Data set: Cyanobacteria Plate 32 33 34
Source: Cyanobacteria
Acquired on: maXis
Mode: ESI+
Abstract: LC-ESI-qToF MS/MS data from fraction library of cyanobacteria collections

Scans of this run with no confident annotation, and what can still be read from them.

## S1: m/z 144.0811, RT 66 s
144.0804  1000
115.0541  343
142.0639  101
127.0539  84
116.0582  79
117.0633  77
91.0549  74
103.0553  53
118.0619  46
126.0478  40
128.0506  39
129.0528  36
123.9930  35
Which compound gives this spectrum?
The ion is C10H10N+. Another ion of the same compound would help confirm this.

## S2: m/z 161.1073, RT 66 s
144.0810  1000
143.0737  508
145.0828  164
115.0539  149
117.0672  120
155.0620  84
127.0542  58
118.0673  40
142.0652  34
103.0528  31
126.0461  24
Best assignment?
Likely Tryptamine, NCCc1c[nH]c2ccccc12 (C10H12N2, [M+H]+). Likely class: Indoles and derivatives. Estimated probability 0.83.
Peaks: m/z 144.0810 C10H10N+ (loss of NH3) | m/z 143.0737 C10H9N+• | m/z 115.0539 C9H7+ (loss of CH6N2)
Possible structures for C10H12N2 [M+H]+ (probability): 83% Tryptamine, NCCc1c[nH]c2ccccc12 | 17% none of these

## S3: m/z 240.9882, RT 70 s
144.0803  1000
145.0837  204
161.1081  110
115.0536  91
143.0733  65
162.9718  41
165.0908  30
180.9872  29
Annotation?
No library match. No confident formula.

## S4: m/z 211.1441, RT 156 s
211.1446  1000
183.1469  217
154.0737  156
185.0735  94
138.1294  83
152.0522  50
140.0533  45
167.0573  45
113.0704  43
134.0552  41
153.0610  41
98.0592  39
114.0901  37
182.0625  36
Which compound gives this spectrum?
The ion is C11H19N2O2+.

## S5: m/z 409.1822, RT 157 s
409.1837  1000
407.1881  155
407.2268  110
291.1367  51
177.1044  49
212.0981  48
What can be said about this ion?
Best ion formula, uncertain: C16H34KO9+. Another ion of the same compound would help confirm this.

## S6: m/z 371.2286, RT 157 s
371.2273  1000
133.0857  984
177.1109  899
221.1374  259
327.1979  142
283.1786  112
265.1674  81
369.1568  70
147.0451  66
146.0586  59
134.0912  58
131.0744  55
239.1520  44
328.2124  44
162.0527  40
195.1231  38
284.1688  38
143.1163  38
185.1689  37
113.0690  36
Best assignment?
Tentatively Octaethylene glycol, OCCOCCOCCOCCOCCOCCOCCOCCO (C16H34O9, [M+H]+). Another ion of the same compound would help confirm this. Estimated probability 0.51.
Peaks: m/z 371.2273 C16H35O9+ precursor | m/z 221.1374 C10H21O5+ | m/z 177.1109 C8H17O4+ | m/z 147.0451 C9H7O2+ | m/z 133.0857 C6H13O3+

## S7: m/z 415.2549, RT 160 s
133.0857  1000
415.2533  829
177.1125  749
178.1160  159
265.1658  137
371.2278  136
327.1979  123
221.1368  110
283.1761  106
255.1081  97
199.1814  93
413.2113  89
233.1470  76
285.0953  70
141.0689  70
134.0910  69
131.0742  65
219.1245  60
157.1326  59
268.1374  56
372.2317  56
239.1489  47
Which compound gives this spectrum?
Likely Nonaethylene glycol, OCCOCCOCCOCCOCCOCCOCCOCCOCCO (C18H38O10, [M+H]+). Likely class: Organooxygen compounds. Estimated probability 0.75.
Peaks: m/z 415.2533 C18H39O10+ precursor | m/z 371.2278 C16H35O9+ (loss of C2H4O) | m/z 283.1761 C12H27O7+ (piece *OCCOCCOCCOCCOCCOCCO) | m/z 265.1658 C12H25O6+ (piece *CCOCCOCCOCCOCCOCCO) | m/z 255.1081 C9H19O8+ | m/z 239.1489 C10H23O6+ (piece *OCCOCCOCCOCCOCCO) | m/z 221.1368 C10H21O5+ (piece *CCOCCOCCOCCOCCO) | m/z 177.1125 C8H17O4+ (piece *CCOCCOCCOCCO) | m/z 141.0689 C11H9+ | m/z 133.0857 C6H13O3+ (piece *CCOCCOCCO)
Possible structures for C18H38O10 [M+H]+ (probability): 75% Nonaethylene glycol, OCCOCCOCCOCCOCCOCCOCCOCCOCCO | 25% none of these

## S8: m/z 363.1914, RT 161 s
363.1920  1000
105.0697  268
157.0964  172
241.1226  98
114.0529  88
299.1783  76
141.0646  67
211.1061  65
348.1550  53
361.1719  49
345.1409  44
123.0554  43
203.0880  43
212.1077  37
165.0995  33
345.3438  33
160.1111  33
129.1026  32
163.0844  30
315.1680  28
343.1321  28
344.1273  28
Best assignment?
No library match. No confident formula. Precursor loses C8H13NO5 to 160.1111. Low-mass fragments fit 129.1026 C6H13N2O+, 105.0697 C8H9+.

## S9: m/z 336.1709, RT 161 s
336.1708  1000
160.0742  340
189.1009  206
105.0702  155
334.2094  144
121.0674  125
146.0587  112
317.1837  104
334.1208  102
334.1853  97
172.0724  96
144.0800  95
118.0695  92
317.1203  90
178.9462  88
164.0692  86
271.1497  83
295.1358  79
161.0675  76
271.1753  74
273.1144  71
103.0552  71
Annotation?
The ion is C20H22N3O2+.

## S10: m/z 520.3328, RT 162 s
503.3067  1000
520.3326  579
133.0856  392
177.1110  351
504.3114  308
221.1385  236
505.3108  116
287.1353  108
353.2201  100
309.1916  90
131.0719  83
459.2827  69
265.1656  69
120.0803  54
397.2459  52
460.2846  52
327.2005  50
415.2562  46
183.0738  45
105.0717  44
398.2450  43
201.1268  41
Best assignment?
Likely undecaethylene glycol, OCCOCCOCCOCCOCCOCCOCCOCCOCCOCCOCCO (C22H46O12, [M+NH4]+). Likely class: Organooxygen compounds. Estimated probability 0.83.
Peaks: m/z 520.3326 C22H50NO12+ precursor | m/z 503.3067 C22H47O12+ (loss of NH3) | m/z 459.2827 C20H43O11+ (piece *OCCOCCOCCOCCOCCOCCOCCOCCOCCOCCO) | m/z 327.2005 C14H31O8+ (piece *OCCOCCOCCOCCOCCOCCOCCO) | m/z 287.1353 C10H23O9+ | m/z 265.1656 C12H25O6+ (piece *CCOCCOCCOCCOCCOCCO) | m/z 221.1385 C10H21O5+ (piece *CCOCCOCCOCCOCCO) | m/z 201.1268 C14H17O+ | m/z 177.1110 C8H17O4+ (piece *CCOCCOCCOCCO) | m/z 133.0856 C6H13O3+ (piece *CCOCCOCCO)
Possible structures for C22H46O12 [M+NH4]+ (probability): 83% undecaethylene glycol, OCCOCCOCCOCCOCCOCCOCCOCCOCCOCCOCCO | 17% none of these

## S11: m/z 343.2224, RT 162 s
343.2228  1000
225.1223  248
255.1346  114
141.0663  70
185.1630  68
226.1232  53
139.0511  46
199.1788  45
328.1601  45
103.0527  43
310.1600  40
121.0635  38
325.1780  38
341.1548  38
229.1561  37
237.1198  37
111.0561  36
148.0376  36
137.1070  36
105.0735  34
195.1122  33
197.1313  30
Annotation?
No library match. Ranked ion formulas (unconfirmed): C17H31N2O5+ 0.16. Low-mass fragments fit 137.1070 C8H13N2+, 111.0561 C5H7N2O+.

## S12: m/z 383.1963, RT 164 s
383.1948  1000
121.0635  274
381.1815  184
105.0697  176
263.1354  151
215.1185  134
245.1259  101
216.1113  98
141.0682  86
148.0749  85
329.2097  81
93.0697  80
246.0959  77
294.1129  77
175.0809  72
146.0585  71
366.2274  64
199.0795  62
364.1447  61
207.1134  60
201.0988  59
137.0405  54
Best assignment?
Ion C22H27N2O4+, likely [M+H]+ of C22H26N2O4; structure open.

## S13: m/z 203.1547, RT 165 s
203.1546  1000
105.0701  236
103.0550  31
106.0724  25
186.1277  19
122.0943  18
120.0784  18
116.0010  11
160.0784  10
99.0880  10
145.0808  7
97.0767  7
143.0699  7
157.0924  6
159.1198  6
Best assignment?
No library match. Ranked ion formulas (unconfirmed): C13H19N2+ 0.89. The first would be C13H18N2 as [M+H]+. Under C13H19N2+: main product ions: 186.1277 C13H16N+, 105.0701 C8H9+, 103.0550 C8H7+.

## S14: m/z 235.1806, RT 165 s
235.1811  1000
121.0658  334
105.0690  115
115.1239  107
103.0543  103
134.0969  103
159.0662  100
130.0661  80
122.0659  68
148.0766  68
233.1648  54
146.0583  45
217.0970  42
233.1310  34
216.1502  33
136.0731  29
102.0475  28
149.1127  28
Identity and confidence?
Ion C14H23N2O+, likely [M+H]+ of C14H22N2O; structure open. Estimated probability 0.80.
Peaks: m/z 235.1811 C14H23N2O+ precursor | m/z 148.0766 C9H10NO+ (loss of C5H13N) | m/z 134.0969 C9H12N+ | m/z 121.0658 C8H9O+ | m/z 115.1239 C6H15N2+ | m/z 105.0690 C8H9+ | m/z 103.0543 C8H7+

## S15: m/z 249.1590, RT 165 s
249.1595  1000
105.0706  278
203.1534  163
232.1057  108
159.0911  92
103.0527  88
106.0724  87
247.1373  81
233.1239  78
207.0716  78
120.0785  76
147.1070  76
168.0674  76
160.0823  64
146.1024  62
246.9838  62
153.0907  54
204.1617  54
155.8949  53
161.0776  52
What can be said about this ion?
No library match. No confident formula. Precursor loses CH2O2 to 203.1534. Low-mass fragments fit 159.0911 C10H11N2+, 105.0706 C8H9+. Possible markers: 159.0911 (tryptophan immonium).

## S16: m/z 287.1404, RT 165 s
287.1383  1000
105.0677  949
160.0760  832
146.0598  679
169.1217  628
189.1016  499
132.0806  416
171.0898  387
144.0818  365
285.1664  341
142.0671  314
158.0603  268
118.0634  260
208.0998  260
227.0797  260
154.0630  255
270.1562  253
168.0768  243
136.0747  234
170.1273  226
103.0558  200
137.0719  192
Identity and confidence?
Best ion formula, uncertain: C16H19N2O3+.

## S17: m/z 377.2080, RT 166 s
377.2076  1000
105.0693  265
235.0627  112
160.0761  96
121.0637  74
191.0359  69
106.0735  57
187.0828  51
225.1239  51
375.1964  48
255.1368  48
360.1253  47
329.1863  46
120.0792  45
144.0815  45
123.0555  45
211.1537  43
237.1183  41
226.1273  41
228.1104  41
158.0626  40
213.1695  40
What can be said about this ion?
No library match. No confident formula. Low-mass fragments fit 144.0815 C10H10N+, 105.0693 C8H9+.

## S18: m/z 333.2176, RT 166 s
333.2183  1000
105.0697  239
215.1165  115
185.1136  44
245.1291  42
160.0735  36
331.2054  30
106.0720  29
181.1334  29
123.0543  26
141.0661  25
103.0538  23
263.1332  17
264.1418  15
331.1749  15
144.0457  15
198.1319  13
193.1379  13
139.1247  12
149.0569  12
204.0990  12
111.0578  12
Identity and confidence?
Ion C19H29N2O3+, likely [M+H]+ of C19H28N2O3; structure open. Estimated probability 0.83.
Peaks: m/z 333.2183 C19H29N2O3+ precursor | m/z 245.1291 C14H17N2O2+ (loss of C5H12O) | m/z 215.1165 C13H15N2O+ | m/z 181.1334 C10H17N2O+ | m/z 141.0661 C6H9N2O2+ | m/z 123.0543 C6H7N2O+ | m/z 105.0697 C8H9+ | m/z 103.0538 C8H7+

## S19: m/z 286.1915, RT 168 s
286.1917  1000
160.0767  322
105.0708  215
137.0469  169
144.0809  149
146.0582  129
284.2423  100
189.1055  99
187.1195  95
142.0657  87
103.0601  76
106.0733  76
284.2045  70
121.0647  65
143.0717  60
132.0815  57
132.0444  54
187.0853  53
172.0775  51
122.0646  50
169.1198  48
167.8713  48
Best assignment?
Ion C17H24N3O+, likely [M+H]+ of C17H23N3O; structure open.

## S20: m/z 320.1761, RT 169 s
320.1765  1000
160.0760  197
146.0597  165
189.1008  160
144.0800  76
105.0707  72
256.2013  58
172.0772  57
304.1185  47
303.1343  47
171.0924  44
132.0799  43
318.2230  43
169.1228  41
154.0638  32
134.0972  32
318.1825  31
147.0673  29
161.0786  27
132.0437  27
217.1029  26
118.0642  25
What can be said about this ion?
Ion C20H22N3O+, likely [M+H]+ of C20H21N3O; structure open. A better scan would help confirm this. Estimated probability 0.75.
Peaks: m/z 320.1765 C20H22N3O+ precursor | m/z 171.0924 C11H11N2+ | m/z 160.0760 C10H10NO+ | m/z 147.0673 C9H9NO+• | m/z 146.0597 C9H8NO+ | m/z 144.0800 C10H10N+ | m/z 134.0972 C9H12N+ | m/z 132.0799 C9H10N+ | m/z 132.0437 C8H6NO+ | m/z 118.0642 C8H8N+ | m/z 105.0707 C8H9+

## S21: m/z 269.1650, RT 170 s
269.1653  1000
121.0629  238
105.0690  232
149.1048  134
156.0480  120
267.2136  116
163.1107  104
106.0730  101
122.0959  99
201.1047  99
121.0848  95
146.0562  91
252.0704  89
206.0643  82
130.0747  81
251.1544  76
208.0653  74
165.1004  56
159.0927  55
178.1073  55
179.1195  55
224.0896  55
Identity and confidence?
Ion C17H21N2O+, likely [M+H]+ of C17H20N2O; structure open.

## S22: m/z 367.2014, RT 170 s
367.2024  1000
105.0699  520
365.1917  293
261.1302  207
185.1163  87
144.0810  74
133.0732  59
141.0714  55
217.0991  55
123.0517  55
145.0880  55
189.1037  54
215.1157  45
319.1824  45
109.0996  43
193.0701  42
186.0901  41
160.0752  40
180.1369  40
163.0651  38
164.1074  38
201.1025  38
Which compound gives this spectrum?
Ion C22H27N2O3+, likely [M+H]+ of C22H26N2O3; structure open. Estimated probability 0.83.
Peaks: m/z 367.2024 C22H27N2O3+ precursor | m/z 319.1824 C21H23N2O+ (loss of CH4O2) | m/z 201.1025 C12H13N2O+ | m/z 186.0901 C12H12NO+ | m/z 185.1163 C10H17O3+ | m/z 164.1074 C10H14NO+ | m/z 160.0752 C10H10NO+ | m/z 145.0880 C10H11N+• | m/z 144.0810 C10H10N+ | m/z 105.0699 C8H9+
